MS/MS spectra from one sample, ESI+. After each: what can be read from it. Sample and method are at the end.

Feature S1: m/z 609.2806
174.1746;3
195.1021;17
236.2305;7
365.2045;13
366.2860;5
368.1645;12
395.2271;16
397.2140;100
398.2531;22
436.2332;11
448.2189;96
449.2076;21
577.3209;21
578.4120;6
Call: [M+H]+ of C33H40N2O9; best candidate, uncertain: Reserpine, COC(=O)C1C2CC3c4[nH]c5cc(OC)ccc5c4CCN3CC2CC(OC(=O)c2cc(OC)c(OC)c(OC)c2)C1OC. It comes off at 10.7 min. CE 35.
Candidates for C33H40N2O9 [M+H]+, with the chance of each: 0.56 Reserpine, COC(=O)C1C2CC3c4[nH]c5cc(OC)ccc5c4CCN3CC2CC(OC(=O)c2cc(OC)c(OC)c(OC)c2)C1OC; 0.44 none of these
Fragment ions: m/z 195.1021 C11H15O3+; m/z 368.1645 C25H22NO2+; m/z 436.2332 C23H34NO7+

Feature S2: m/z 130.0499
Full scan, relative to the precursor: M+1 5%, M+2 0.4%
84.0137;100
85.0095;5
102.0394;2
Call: Ion formula probably C5H8NO3+. A better scan would help confirm this. Some main peaks are unassigned, so the spectrum may be mixed. It comes off at 10.7 min. CE 35.

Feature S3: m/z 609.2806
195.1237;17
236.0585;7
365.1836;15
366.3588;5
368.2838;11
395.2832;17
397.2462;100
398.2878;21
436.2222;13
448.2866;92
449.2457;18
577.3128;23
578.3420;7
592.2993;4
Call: [M+H]+ of C33H40N2O9; best candidate, uncertain: Reserpine, COC(=O)C1C2CC3c4[nH]c5cc(OC)ccc5c4CCN3CC2CC(OC(=O)c2cc(OC)c(OC)c(OC)c2)C1OC. A better scan would help confirm this. It comes off at 10.7 min. CE 35.
Candidates for C33H40N2O9 [M+H]+, with the chance of each: 0.52 Reserpine, COC(=O)C1C2CC3c4[nH]c5cc(OC)ccc5c4CCN3CC2CC(OC(=O)c2cc(OC)c(OC)c(OC)c2)C1OC; 0.16 Methoserpidine, COC(=O)C1C2CC3c4[nH]c5ccc(OC)cc5c4CCN3CC2CC(OC(=O)c2cc(OC)c(OC)c(OC)c2)C1OC; 0.03 COC(=O)C1=C(OC)C(OC(=O)c2cc(OC)c(OC)c(OC)c2)CC2CN3CCC4c5ccc(OC)cc5NC4C3CC12; 0.29 none of these
Fragment ions: m/z 195.1237 C8H19O5+; m/z 398.2878 C29H36N+; m/z 448.2866 C29H38NO3+

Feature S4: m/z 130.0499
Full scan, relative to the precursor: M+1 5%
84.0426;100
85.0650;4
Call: Ion formula probably C5H8NO3+. It comes off at 10.7 min. CE 35.

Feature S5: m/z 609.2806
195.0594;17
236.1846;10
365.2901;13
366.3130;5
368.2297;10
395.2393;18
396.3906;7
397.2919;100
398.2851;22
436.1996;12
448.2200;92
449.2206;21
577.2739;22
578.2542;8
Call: [M+H]+ of C33H40N2O9; a weak lead is Reserpine, COC(=O)C1C2CC3c4[nH]c5cc(OC)ccc5c4CCN3CC2CC(OC(=O)c2cc(OC)c(OC)c(OC)c2)C1OC or something close to it. A better scan would help confirm this. It comes off at 10.7 min. CE 35.
Candidates for C33H40N2O9 [M+H]+, with the chance of each: 0.28 Reserpine, COC(=O)C1C2CC3c4[nH]c5cc(OC)ccc5c4CCN3CC2CC(OC(=O)c2cc(OC)c(OC)c(OC)c2)C1OC; 0.07 Methoserpidine, COC(=O)C1C2CC3c4[nH]c5ccc(OC)cc5c4CCN3CC2CC(OC(=O)c2cc(OC)c(OC)c(OC)c2)C1OC; 0.65 none of these
Fragment ions: m/z 195.0594 C5H11N2O6+; m/z 236.1846 C11H26NO4+; m/z 397.2919 C30H37+; m/z 398.2851 C29H36N+

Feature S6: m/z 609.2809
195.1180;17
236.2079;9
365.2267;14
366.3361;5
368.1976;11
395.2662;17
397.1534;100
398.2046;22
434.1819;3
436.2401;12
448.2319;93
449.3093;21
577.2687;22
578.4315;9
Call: [M+H]+ of C33H40N2O9; best candidate, uncertain: Reserpine, COC(=O)C1C2CC3c4[nH]c5cc(OC)ccc5c4CCN3CC2CC(OC(=O)c2cc(OC)c(OC)c(OC)c2)C1OC. A better scan would help confirm this. It comes off at 10.7 min. CE 35.
Candidates for C33H40N2O9 [M+H]+, with the chance of each: 0.51 Reserpine, COC(=O)C1C2CC3c4[nH]c5cc(OC)ccc5c4CCN3CC2CC(OC(=O)c2cc(OC)c(OC)c(OC)c2)C1OC; 0.08 Methoserpidine, COC(=O)C1C2CC3c4[nH]c5ccc(OC)cc5c4CCN3CC2CC(OC(=O)c2cc(OC)c(OC)c(OC)c2)C1OC; 0.41 none of these
Fragment ions: m/z 195.1180 C15H15+; m/z 448.2319 C24H34NO7+; m/z 449.3093 C30H41O3+

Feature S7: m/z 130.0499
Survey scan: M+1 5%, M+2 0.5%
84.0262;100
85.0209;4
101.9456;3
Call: The ion is C5H8NO3+. A better scan would help confirm this. Some main peaks are unassigned, so the spectrum may be mixed. It comes off at 10.8 min. CE 35.

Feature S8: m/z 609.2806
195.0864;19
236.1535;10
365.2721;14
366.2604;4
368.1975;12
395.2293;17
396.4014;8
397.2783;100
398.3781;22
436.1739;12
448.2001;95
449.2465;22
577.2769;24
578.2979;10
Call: [M+H]+ of C33H40N2O9; best candidate, uncertain: Reserpine, COC(=O)C1C2CC3c4[nH]c5cc(OC)ccc5c4CCN3CC2CC(OC(=O)c2cc(OC)c(OC)c(OC)c2)C1OC. A better scan would help confirm this. It comes off at 10.8 min. CE 35.
Candidates for C33H40N2O9 [M+H]+, with the chance of each: 0.58 Reserpine, COC(=O)C1C2CC3c4[nH]c5cc(OC)ccc5c4CCN3CC2CC(OC(=O)c2cc(OC)c(OC)c(OC)c2)C1OC; 0.21 Methoserpidine, COC(=O)C1C2CC3c4[nH]c5ccc(OC)cc5c4CCN3CC2CC(OC(=O)c2cc(OC)c(OC)c(OC)c2)C1OC; 0.21 none of these
Fragment ions: m/z 195.0864 C7H15O6+; m/z 436.1739 C25H26NO6+

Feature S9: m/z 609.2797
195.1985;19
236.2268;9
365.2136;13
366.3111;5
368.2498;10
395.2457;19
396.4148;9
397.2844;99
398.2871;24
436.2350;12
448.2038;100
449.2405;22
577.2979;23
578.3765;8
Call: [M+H]+ of C33H40N2O9; probably Reserpine, COC(=O)C1C2CC3c4[nH]c5cc(OC)ccc5c4CCN3CC2CC(OC(=O)c2cc(OC)c(OC)c(OC)c2)C1OC or a near isomer. A better scan would help confirm this. It comes off at 10.8 min. CE 35.
Candidates for C33H40N2O9 [M+H]+, with the chance of each: 0.40 Reserpine, COC(=O)C1C2CC3c4[nH]c5cc(OC)ccc5c4CCN3CC2CC(OC(=O)c2cc(OC)c(OC)c(OC)c2)C1OC; 0.17 Methoserpidine, COC(=O)C1C2CC3c4[nH]c5ccc(OC)cc5c4CCN3CC2CC(OC(=O)c2cc(OC)c(OC)c(OC)c2)C1OC; 0.43 none of these
Fragment ions: m/z 397.2844 C25H37N2O2+; m/z 436.2350 C23H34NO7+

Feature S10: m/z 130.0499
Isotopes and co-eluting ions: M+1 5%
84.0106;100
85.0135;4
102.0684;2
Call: The ion is C5H8NO3+. A better scan would help confirm this. Some main peaks are unassigned, so the spectrum may be mixed. It comes off at 10.8 min. CE 35.

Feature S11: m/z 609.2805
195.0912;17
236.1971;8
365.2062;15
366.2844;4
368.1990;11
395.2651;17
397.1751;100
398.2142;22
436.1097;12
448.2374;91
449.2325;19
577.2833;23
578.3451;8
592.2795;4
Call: [M+H]+ of C33H40N2O9; best candidate, uncertain: Reserpine, COC(=O)C1C2CC3c4[nH]c5cc(OC)ccc5c4CCN3CC2CC(OC(=O)c2cc(OC)c(OC)c(OC)c2)C1OC. A better scan would help confirm this. It comes off at 10.8 min. CE 35.
Candidates for C33H40N2O9 [M+H]+, with the chance of each: 0.66 Reserpine, COC(=O)C1C2CC3c4[nH]c5cc(OC)ccc5c4CCN3CC2CC(OC(=O)c2cc(OC)c(OC)c(OC)c2)C1OC; 0.14 Methoserpidine, COC(=O)C1C2CC3c4[nH]c5ccc(OC)cc5c4CCN3CC2CC(OC(=O)c2cc(OC)c(OC)c(OC)c2)C1OC; 0.20 none of these
Fragment ions: m/z 195.0912 C13H11N2+; m/z 365.2062 C19H29N2O5+; m/z 368.1990 C26H26NO+; m/z 397.1751 C22H25N2O5+

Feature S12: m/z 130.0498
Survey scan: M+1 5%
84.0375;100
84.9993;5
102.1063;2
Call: Ion formula probably C5H8NO3+. A better scan would help confirm this. Some main peaks are unassigned, so the spectrum may be mixed. It comes off at 10.8 min. CE 35.

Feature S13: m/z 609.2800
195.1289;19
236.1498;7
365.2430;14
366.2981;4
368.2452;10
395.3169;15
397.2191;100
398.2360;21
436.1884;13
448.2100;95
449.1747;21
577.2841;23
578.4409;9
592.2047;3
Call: Ion formula probably C33H41N2O9+. It comes off at 10.8 min. CE 35.

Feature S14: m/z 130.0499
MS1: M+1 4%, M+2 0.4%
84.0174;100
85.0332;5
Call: Ion formula probably C5H8NO3+. A better scan would help confirm this. Some main peaks are unassigned, so the spectrum may be mixed. It comes off at 10.9 min. CE 35.

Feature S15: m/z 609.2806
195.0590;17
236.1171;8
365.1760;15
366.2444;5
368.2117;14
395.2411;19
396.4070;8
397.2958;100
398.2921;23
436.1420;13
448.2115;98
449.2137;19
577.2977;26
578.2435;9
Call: Ion formula probably C33H41N2O9+. A better scan would help confirm this. It comes off at 10.9 min. CE 35.

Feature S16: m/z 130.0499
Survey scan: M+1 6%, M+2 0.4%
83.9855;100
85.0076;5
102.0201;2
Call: Ion formula probably C5H8NO3+. A better scan would help confirm this. It comes off at 10.9 min. CE 35.

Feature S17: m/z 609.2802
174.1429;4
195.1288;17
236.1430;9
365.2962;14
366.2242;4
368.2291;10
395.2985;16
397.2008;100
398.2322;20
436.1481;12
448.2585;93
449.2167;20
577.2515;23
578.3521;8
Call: [M+H]+ of C33H40N2O9; best candidate, uncertain: Reserpine, COC(=O)C1C2CC3c4[nH]c5cc(OC)ccc5c4CCN3CC2CC(OC(=O)c2cc(OC)c(OC)c(OC)c2)C1OC. A better scan would help confirm this. It comes off at 10.9 min. CE 35.
Candidates for C33H40N2O9 [M+H]+, with the chance of each: 0.65 Reserpine, COC(=O)C1C2CC3c4[nH]c5cc(OC)ccc5c4CCN3CC2CC(OC(=O)c2cc(OC)c(OC)c(OC)c2)C1OC; 0.14 Methoserpidine, COC(=O)C1C2CC3c4[nH]c5ccc(OC)cc5c4CCN3CC2CC(OC(=O)c2cc(OC)c(OC)c(OC)c2)C1OC; 0.21 none of these
Fragment ions: m/z 236.1430 C17H18N+; m/z 365.2962 C25H37N2+; m/z 398.2322 C24H32NO4+; m/z 449.2167 C24H33O8+; m/z 577.2515 C32H37N2O8+ loss of CH4O

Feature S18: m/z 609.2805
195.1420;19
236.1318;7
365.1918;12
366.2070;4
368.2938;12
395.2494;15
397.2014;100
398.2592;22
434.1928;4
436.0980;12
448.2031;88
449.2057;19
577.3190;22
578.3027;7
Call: [M+H]+ of C33H40N2O9; best candidate, uncertain: Reserpine, COC(=O)C1C2CC3c4[nH]c5cc(OC)ccc5c4CCN3CC2CC(OC(=O)c2cc(OC)c(OC)c(OC)c2)C1OC. It comes off at 10.9 min. CE 35.
Candidates for C33H40N2O9 [M+H]+, with the chance of each: 0.62 Reserpine, COC(=O)C1C2CC3c4[nH]c5cc(OC)ccc5c4CCN3CC2CC(OC(=O)c2cc(OC)c(OC)c(OC)c2)C1OC; 0.26 Methoserpidine, COC(=O)C1C2CC3c4[nH]c5ccc(OC)cc5c4CCN3CC2CC(OC(=O)c2cc(OC)c(OC)c(OC)c2)C1OC; 0.12 none of these
Fragment ions: m/z 366.2070 C23H28NO3+; m/z 395.2494 C28H31N2+; m/z 397.2014 C24H29O5+

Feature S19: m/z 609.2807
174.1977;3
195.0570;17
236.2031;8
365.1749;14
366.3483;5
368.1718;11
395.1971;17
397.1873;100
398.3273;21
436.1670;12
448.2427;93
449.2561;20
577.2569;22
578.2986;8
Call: [M+H]+ of C33H40N2O9; best candidate, uncertain: Reserpine, COC(=O)C1C2CC3c4[nH]c5cc(OC)ccc5c4CCN3CC2CC(OC(=O)c2cc(OC)c(OC)c(OC)c2)C1OC. A better scan would help confirm this. It comes off at 11.0 min. CE 35.
Candidates for C33H40N2O9 [M+H]+, with the chance of each: 0.58 Reserpine, COC(=O)C1C2CC3c4[nH]c5cc(OC)ccc5c4CCN3CC2CC(OC(=O)c2cc(OC)c(OC)c(OC)c2)C1OC; 0.21 Methoserpidine, COC(=O)C1C2CC3c4[nH]c5ccc(OC)cc5c4CCN3CC2CC(OC(=O)c2cc(OC)c(OC)c(OC)c2)C1OC; 0.21 none of these
Fragment ions: m/z 195.0570 C12H7N2O+; m/z 236.2031 C15H26NO+; m/z 365.1749 C23H25O4+; m/z 368.1718 C18H26NO7+; m/z 577.2569 C32H37N2O8+ loss of CH4O

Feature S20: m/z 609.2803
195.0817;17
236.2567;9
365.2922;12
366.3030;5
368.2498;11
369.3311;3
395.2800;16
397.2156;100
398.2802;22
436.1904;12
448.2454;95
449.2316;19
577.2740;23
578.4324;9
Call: [M+H]+ of C33H40N2O9; best candidate, uncertain: Reserpine, COC(=O)C1C2CC3c4[nH]c5cc(OC)ccc5c4CCN3CC2CC(OC(=O)c2cc(OC)c(OC)c(OC)c2)C1OC. It comes off at 11.0 min. CE 35.
Candidates for C33H40N2O9 [M+H]+, with the chance of each: 0.56 Reserpine, COC(=O)C1C2CC3c4[nH]c5cc(OC)ccc5c4CCN3CC2CC(OC(=O)c2cc(OC)c(OC)c(OC)c2)C1OC; 0.44 none of these
Fragment ions: m/z 195.0817 C14H11O+

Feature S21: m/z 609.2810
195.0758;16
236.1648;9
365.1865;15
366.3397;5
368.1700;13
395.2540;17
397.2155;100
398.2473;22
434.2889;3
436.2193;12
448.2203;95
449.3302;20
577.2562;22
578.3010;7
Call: [M+H]+ of C33H40N2O9; best candidate, uncertain: Reserpine, COC(=O)C1C2CC3c4[nH]c5cc(OC)ccc5c4CCN3CC2CC(OC(=O)c2cc(OC)c(OC)c(OC)c2)C1OC. It comes off at 11.0 min. CE 35.
Candidates for C33H40N2O9 [M+H]+, with the chance of each: 0.56 Reserpine, COC(=O)C1C2CC3c4[nH]c5cc(OC)ccc5c4CCN3CC2CC(OC(=O)c2cc(OC)c(OC)c(OC)c2)C1OC; 0.06 Methoserpidine, COC(=O)C1C2CC3c4[nH]c5ccc(OC)cc5c4CCN3CC2CC(OC(=O)c2cc(OC)c(OC)c(OC)c2)C1OC; 0.38 none of these
Fragment ions: m/z 195.0758 C9H11N2O3+; m/z 236.1648 C14H22NO2+; m/z 368.1700 C18H26NO7+; m/z 395.2540 C21H35N2O5+; m/z 398.2473 C28H32NO+; m/z 577.2562 C32H37N2O8+ loss of CH4O

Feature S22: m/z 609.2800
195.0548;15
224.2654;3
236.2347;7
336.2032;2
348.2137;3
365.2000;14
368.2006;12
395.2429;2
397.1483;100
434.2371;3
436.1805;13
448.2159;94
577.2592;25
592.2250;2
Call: Ion formula probably C33H41N2O9+. A better scan would help confirm this. It comes off at 11.1 min. CE 35.
Candidates for C33H40N2O9 [M+H]+, with the chance of each: 0.30 Reserpine, COC(=O)C1C2CC3c4[nH]c5cc(OC)ccc5c4CCN3CC2CC(OC(=O)c2cc(OC)c(OC)c(OC)c2)C1OC; 0.10 Methoserpidine, COC(=O)C1C2CC3c4[nH]c5ccc(OC)cc5c4CCN3CC2CC(OC(=O)c2cc(OC)c(OC)c(OC)c2)C1OC; 0.60 none of these
Fragment ions: m/z 195.0548 C12H7N2O+; m/z 365.2000 C26H25N2+; m/z 368.2006 C26H26NO+; m/z 397.1483 C19H25O9+; m/z 577.2592 C32H37N2O8+ loss of CH4O

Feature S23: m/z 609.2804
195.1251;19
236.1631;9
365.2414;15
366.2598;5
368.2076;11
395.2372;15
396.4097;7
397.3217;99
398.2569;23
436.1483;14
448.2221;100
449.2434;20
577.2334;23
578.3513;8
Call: [M+H]+ of C33H40N2O9; best candidate, uncertain: Reserpine, COC(=O)C1C2CC3c4[nH]c5cc(OC)ccc5c4CCN3CC2CC(OC(=O)c2cc(OC)c(OC)c(OC)c2)C1OC. A better scan would help confirm this. It comes off at 11.1 min. CE 35.
Candidates for C33H40N2O9 [M+H]+, with the chance of each: 0.51 Reserpine, COC(=O)C1C2CC3c4[nH]c5cc(OC)ccc5c4CCN3CC2CC(OC(=O)c2cc(OC)c(OC)c(OC)c2)C1OC; 0.08 Methoserpidine, COC(=O)C1C2CC3c4[nH]c5ccc(OC)cc5c4CCN3CC2CC(OC(=O)c2cc(OC)c(OC)c(OC)c2)C1OC; 0.41 none of these
Fragment ions: m/z 236.1631 C14H22NO2+; m/z 365.2414 C20H33N2O4+; m/z 368.2076 C19H30NO6+

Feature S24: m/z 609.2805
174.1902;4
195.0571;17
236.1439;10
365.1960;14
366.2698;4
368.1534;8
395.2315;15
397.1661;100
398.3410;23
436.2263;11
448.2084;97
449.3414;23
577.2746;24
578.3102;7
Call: [M+H]+ of C33H40N2O9; best candidate, uncertain: Reserpine, COC(=O)C1C2CC3c4[nH]c5cc(OC)ccc5c4CCN3CC2CC(OC(=O)c2cc(OC)c(OC)c(OC)c2)C1OC. A better scan would help confirm this. It comes off at 11.1 min. CE 35.
Candidates for C33H40N2O9 [M+H]+, with the chance of each: 0.51 Reserpine, COC(=O)C1C2CC3c4[nH]c5cc(OC)ccc5c4CCN3CC2CC(OC(=O)c2cc(OC)c(OC)c(OC)c2)C1OC; 0.10 Methoserpidine, COC(=O)C1C2CC3c4[nH]c5ccc(OC)cc5c4CCN3CC2CC(OC(=O)c2cc(OC)c(OC)c(OC)c2)C1OC; 0.39 none of these
Fragment ions: m/z 195.0571 C12H7N2O+; m/z 236.1439 C17H18N+; m/z 365.1960 C20H29O6+; m/z 397.1661 C23H25O6+; m/z 436.2263 C30H30NO2+

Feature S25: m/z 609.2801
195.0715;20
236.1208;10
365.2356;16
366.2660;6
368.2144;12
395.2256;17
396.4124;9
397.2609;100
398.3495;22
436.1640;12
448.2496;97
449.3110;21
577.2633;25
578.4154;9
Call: [M+H]+ of C33H40N2O9; best candidate, uncertain: Reserpine, COC(=O)C1C2CC3c4[nH]c5cc(OC)ccc5c4CCN3CC2CC(OC(=O)c2cc(OC)c(OC)c(OC)c2)C1OC. A better scan would help confirm this. It comes off at 11.1 min. CE 35.
Candidates for C33H40N2O9 [M+H]+, with the chance of each: 0.55 Reserpine, COC(=O)C1C2CC3c4[nH]c5cc(OC)ccc5c4CCN3CC2CC(OC(=O)c2cc(OC)c(OC)c(OC)c2)C1OC; 0.08 Methoserpidine, COC(=O)C1C2CC3c4[nH]c5ccc(OC)cc5c4CCN3CC2CC(OC(=O)c2cc(OC)c(OC)c(OC)c2)C1OC; 0.37 none of these

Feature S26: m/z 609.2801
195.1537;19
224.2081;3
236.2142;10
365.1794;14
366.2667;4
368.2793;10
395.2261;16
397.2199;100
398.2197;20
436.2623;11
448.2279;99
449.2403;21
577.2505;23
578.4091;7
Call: Ion formula probably C33H41N2O9+. It comes off at 11.2 min. CE 35.
Fragment ions: m/z 365.1794 C16H29O9+; m/z 436.2623 C31H34NO+; m/z 448.2279 C31H30NO2+; m/z 577.2505 C32H37N2O8+ loss of CH4O

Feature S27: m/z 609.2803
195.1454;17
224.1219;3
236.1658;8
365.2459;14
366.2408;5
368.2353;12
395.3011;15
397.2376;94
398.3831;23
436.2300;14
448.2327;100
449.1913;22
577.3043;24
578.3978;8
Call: [M+H]+ of C33H40N2O9; probably Reserpine, COC(=O)C1C2CC3c4[nH]c5cc(OC)ccc5c4CCN3CC2CC(OC(=O)c2cc(OC)c(OC)c(OC)c2)C1OC or a near isomer. A better scan would help confirm this. It comes off at 11.2 min. CE 35.
Candidates for C33H40N2O9 [M+H]+, with the chance of each: 0.40 Reserpine, COC(=O)C1C2CC3c4[nH]c5cc(OC)ccc5c4CCN3CC2CC(OC(=O)c2cc(OC)c(OC)c(OC)c2)C1OC; 0.23 Methoserpidine, COC(=O)C1C2CC3c4[nH]c5ccc(OC)cc5c4CCN3CC2CC(OC(=O)c2cc(OC)c(OC)c(OC)c2)C1OC; 0.37 none of these
Fragment ions: m/z 236.1658 C14H22NO2+; m/z 366.2408 C24H32NO2+; m/z 368.2353 C27H30N+; m/z 397.2376 C25H33O4+; m/z 448.2327 C24H34NO7+; m/z 449.1913 C22H29N2O8+

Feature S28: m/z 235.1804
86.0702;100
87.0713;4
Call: Ion formula probably C14H23N2O+. Some main peaks are unassigned, so the spectrum may be mixed. It comes off at 11.2 min. CE 35.

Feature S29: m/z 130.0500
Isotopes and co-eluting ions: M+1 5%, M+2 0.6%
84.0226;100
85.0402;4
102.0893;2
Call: Ion formula probably C5H8NO3+. A better scan would help confirm this. Some main peaks are unassigned, so the spectrum may be mixed. It comes off at 11.2 min. CE 35.

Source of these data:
Species named by the depositors: Cucurbita maxima
Acquired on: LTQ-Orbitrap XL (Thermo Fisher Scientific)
Run details: organism: Cucurbita maxima; isolate: KDRI2022_SE67_CM0001; tissue: fruit; treatment: boiled
Title: LC-MS analysis of boiled squash
